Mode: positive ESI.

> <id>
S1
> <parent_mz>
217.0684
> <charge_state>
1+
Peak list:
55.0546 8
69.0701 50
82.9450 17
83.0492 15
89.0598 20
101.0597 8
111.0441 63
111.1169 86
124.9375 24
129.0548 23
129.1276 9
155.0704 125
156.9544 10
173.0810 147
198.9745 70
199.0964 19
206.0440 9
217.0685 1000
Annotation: Tentative composition C7H14NaO6+. This spectrum alone may not be enough to confirm it. tR 5.0 min.

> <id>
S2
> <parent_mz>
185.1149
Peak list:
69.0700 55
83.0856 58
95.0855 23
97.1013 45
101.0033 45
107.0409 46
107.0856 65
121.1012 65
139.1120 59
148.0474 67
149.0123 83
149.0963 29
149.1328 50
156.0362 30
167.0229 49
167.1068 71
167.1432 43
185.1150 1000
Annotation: The ion is C8H18NaO3+. tR 5.1 min.

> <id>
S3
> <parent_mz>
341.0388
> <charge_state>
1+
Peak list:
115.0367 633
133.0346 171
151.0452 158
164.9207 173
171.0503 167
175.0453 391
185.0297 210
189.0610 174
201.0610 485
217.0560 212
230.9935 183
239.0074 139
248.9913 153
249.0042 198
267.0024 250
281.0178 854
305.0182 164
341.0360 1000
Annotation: Losses from the precursor: 2 H2O to 305.0182, C2H4O2 to 281.0178. No confident formula. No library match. tR 5.1 min.

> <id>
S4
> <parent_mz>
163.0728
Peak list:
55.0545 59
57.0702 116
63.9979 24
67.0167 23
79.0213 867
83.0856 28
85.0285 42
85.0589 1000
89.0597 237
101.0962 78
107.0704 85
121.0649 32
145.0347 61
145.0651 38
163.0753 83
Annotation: Ion C10H11O2+, likely [M+H]+ of C10H10O2; structure open. Much of the strong signal is not assigned to this ion. tR 5.1 min.

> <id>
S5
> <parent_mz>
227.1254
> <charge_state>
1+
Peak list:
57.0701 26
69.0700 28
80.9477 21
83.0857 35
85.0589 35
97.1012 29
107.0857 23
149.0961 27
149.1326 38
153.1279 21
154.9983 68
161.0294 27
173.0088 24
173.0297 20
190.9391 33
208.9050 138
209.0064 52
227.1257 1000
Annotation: Tentative composition C10H20NaO4+. tR 5.1 min.

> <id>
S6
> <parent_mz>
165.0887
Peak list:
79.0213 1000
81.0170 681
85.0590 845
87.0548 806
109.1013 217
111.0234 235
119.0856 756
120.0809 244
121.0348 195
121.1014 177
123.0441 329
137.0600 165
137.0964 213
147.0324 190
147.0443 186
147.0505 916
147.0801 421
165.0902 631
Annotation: Low-mass fragments fit 147.0801 C10H11O+, 120.0809 C8H10N+, 109.1013 C8H13+. Commonly read as 120.0809 (phenylalanine immonium), though other structures fit. No confident formula. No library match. tR 5.1 min.

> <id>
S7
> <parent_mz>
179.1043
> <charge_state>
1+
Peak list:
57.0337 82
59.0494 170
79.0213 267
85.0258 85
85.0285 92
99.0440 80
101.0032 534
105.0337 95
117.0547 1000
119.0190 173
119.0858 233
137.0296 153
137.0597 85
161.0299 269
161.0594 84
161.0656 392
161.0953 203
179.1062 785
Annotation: Ion C11H15O2+, likely [M+H]+ of C11H14O2; structure open. tR 5.1 min.

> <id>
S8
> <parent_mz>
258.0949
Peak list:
70.0651 23 "C4H8N+"
83.9529 25
91.9220 26
104.1070 173 "C5H14NO+"
215.0498 28
240.0195 40
240.1241 29
258.0952 1000 "C9H17NNaO6+ precursor"
Annotation: [M+Na]+ of C9H17NO6; a weak lead is Methyl 2-acetamido-2-deoxy-glucopyranoside, COC1OC(CO)C(O)C(O)C1NC(C)=O or something close to it. This ion alone may not settle the call. tR 5.1 min.

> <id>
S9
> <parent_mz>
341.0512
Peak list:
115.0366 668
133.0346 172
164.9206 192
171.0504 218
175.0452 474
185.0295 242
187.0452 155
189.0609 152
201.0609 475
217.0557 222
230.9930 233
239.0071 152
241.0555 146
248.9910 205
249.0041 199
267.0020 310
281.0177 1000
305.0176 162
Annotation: Tentative composition C9H18NaO10S+. tR 5.2 min.

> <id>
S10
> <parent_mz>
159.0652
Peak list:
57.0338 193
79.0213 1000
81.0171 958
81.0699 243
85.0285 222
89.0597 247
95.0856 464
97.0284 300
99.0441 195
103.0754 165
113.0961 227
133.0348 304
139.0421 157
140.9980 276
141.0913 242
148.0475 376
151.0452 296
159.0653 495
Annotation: Ion C7H11O4+, likely [M+H]+ of C7H10O4; structure open. tR 5.2 min.

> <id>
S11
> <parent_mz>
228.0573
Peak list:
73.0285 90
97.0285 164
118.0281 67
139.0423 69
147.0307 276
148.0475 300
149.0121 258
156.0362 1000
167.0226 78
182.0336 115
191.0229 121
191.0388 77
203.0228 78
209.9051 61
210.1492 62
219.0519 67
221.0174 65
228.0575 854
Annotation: Low-mass fragments fit 73.0285 C3H5O2+. No confident formula. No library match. tR 5.2 min.

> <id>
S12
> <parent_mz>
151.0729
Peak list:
55.0182 82 "C3H3O+ loss of C6H8O"
67.0543 73 "C5H7+ loss of C4H4O2"
81.0700 129 "C6H9+ loss of C3H2O2"
87.0441 928 "C4H7O2+ loss of C5H4"
89.0598 358
91.0543 78 "C7H7+ loss of C2H4O2"
93.0700 159 "C7H9+ loss of C2H2O2"
95.0857 112 "C7H11+ loss of C2O2"
97.0077 456
105.0701 146 "C8H9+ loss of CH2O2"
107.0856 528 "C8H11+ loss of CO2"
109.0649 787 "C7H9O+ loss of C2H2O"
109.1013 236
123.0805 154 "C8H11O+ loss of CO"
123.1170 119
133.0347 1000
133.1012 156
151.0755 182 "C9H11O2+ precursor"
Annotation: The ion is C9H11O2+. tR 5.2 min.

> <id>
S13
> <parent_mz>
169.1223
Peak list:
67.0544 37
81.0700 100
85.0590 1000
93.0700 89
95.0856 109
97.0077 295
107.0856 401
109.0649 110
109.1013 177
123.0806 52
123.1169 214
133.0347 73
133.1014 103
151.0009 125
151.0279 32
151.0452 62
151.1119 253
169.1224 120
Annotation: Ion C10H17O2+, likely [M+H]+ of C10H16O2; structure open. tR 5.2 min.

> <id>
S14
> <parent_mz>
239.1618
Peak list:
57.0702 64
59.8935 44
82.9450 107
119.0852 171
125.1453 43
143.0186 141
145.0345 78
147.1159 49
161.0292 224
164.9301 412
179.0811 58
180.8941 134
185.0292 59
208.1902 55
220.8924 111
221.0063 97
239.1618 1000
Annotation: Tentative composition C12H24NaO3+. This ion alone may not settle the call. tR 5.2 min.

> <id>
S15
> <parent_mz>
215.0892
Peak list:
55.0546 20 "C4H7+"
71.0493 31 "C4H7O+"
80.9479 124
85.0589 48
95.0856 16 "C7H11+"
96.9220 27
97.0649 34 "C6H9O+"
101.0598 23 "C5H9O2+"
109.1014 67
121.0648 24 "C8H9O+ loss of H7NaO4"
123.0807 60 "C8H11O+ loss of H5NaO4"
127.0756 20 "C7H11O2+ loss of CH5NaO3"
127.1118 274
129.0544 22 "C6H9O3+ loss of C2H7NaO2"
147.0652 17 "C6H11O4+ loss of C2H5NaO"
156.9543 81
183.0269 18
215.0894 1000 "C8H16NaO5+ precursor"
Annotation: Tentative composition C8H16NaO5+. This spectrum alone may not be enough to confirm it. tR 5.2 min.

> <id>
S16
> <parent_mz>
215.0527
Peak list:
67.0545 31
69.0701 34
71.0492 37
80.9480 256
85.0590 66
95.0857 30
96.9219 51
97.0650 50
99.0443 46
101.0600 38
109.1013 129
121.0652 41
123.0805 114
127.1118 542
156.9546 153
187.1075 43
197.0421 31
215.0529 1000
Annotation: Tentative composition C7H12NaO6+. tR 5.2 min.

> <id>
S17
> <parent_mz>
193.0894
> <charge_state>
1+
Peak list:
57.0338 70 "C3H5O+"
59.0494 78 "C3H7O+"
61.0286 26
71.0492 75 "C4H7O+"
79.0213 115 "C2H7OS+"
80.9479 88
99.0439 35
103.0391 117 "C4H7O3+ loss of C4H10S"
113.0597 52 "C6H9O2+ loss of C2H8OS"
117.0544 25
131.0704 1000 "C6H11O3+ loss of C2H6S"
139.0183 70
156.0363 77
161.1003 26
175.0452 47
175.0817 195
193.0917 448 "C8H17O3S+ precursor"
Annotation: Tentative composition C8H17O3S+. tR 5.2 min.

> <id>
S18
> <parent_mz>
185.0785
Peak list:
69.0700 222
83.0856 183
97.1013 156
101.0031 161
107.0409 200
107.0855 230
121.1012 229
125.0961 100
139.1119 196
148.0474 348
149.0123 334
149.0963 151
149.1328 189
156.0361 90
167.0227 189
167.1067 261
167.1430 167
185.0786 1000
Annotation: Tentative composition C7H14NaO4+. tR 5.2 min.

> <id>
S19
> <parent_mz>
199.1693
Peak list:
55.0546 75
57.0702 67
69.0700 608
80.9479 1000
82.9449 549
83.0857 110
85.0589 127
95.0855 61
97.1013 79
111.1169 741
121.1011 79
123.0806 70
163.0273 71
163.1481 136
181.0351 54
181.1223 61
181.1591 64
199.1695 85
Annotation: The ion is C12H23O2+. tR 5.2 min.

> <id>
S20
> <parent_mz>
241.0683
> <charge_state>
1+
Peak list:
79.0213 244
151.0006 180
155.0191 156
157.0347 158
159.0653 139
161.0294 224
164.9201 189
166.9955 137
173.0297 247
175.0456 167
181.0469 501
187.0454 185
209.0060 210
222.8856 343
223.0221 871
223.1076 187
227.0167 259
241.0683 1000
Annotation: The ion is C9H14NaO6+. tR 5.2 min.

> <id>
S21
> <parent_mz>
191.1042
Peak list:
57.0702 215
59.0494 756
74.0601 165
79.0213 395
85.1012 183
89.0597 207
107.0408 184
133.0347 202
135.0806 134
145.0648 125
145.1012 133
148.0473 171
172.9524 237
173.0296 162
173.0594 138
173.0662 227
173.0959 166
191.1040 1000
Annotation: Tentative composition C10H16NaO2+. A better scan would help confirm this. tR 5.2 min.

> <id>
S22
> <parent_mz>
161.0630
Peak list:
59.0494 19
61.0109 61 "C2H5S+"
71.0492 95 "C4H7O+ loss of C3H6OS"
84.0808 50
87.0441 71 "C4H7O2+ loss of C3H6S"
99.0441 518 "C5H7O2+ loss of C2H6S"
101.0598 84 "C5H9O2+ loss of C2H4S"
105.0699 21
119.0189 43
129.0546 62
133.0345 35
133.0648 77
137.0297 25
143.0192 17
143.0857 24
144.1021 53
151.0451 32
161.0632 1000 "C7H13O2S+ precursor"
Annotation: Tentative composition C7H13O2S+. This spectrum alone may not be enough to confirm it. tR 5.3 min.

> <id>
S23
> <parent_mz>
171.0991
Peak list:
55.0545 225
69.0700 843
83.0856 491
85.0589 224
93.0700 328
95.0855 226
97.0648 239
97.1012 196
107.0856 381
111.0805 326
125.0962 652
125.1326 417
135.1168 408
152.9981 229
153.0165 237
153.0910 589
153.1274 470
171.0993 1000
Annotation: Low-mass fragments fit 97.0648 C6H9O+. No confident formula. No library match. tR 5.3 min.

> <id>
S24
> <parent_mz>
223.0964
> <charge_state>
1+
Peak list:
74.9309 23
79.0211 37
101.0598 32
103.0389 52 "C4H7O3+"
139.0389 28
149.0234 1000 "C8H5O3+ loss of C4H10O"
161.0447 58
161.0806 22
164.9206 1000
173.0292 24
177.0547 405 "C10H9O3+ loss of C2H6O"
204.8748 24
209.0068 28
223.0942 81 "C12H15O4+ precursor"
Annotation: Likely Diethyl phthalate, CCOC(=O)c1ccccc1C(=O)OCC (C12H14O4, [M+H]+). tR 5.3 min.
Possible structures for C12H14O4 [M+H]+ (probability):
- Diethyl phthalate, CCOC(=O)c1ccccc1C(=O)OCC: 0.78
- something else: 0.22

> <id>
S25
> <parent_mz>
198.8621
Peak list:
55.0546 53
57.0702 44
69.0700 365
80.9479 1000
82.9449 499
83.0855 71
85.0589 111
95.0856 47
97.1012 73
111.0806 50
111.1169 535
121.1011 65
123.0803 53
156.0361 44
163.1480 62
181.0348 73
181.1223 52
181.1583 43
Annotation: No confident formula. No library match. tR 5.3 min.

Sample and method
Listed for the study as a whole: Synechococcus, environmental samples
MS platform: Q Exactive HF
Study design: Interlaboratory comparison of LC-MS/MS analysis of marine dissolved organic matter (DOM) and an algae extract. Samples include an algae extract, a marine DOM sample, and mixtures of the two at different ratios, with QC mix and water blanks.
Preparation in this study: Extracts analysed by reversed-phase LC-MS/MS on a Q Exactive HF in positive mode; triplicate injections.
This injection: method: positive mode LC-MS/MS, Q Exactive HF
Title: DOM Interlab-LCMS 2021 - Lab24
Keywords: InterLab Study, DOM
